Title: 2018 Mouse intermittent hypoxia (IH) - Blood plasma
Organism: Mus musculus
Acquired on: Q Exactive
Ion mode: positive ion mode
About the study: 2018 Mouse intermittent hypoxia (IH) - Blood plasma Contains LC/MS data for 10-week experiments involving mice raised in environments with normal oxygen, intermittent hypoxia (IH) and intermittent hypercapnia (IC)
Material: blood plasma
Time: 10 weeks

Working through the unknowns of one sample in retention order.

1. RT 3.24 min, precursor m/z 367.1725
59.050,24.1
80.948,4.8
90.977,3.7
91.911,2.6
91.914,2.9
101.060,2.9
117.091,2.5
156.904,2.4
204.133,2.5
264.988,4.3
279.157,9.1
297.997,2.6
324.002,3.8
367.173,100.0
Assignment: Best ion formula, uncertain: C17H28NaO7+. A better scan would help confirm this.
Annotated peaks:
- 59.050 C3H7O+
- 101.060 C5H9O2+
- 117.091 C6H13O2+
- 279.157 C14H24NaO4+ loss of C3H4O3
- 367.173 C17H28NaO7+ precursor

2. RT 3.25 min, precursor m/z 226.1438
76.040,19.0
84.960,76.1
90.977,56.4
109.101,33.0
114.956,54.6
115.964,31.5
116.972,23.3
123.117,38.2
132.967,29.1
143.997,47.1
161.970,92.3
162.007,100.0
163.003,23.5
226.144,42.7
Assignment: The ion is C12H20NO3+. A better scan would help confirm this. Some main peaks are unassigned, so the spectrum may be mixed.

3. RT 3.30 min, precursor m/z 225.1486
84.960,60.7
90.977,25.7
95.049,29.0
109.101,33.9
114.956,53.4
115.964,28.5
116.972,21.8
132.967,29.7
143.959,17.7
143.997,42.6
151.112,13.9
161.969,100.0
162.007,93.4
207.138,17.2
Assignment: Best ion formula, uncertain: C13H21O3+. This ion alone may not settle the call. Some main peaks are unassigned, so the spectrum may be mixed.
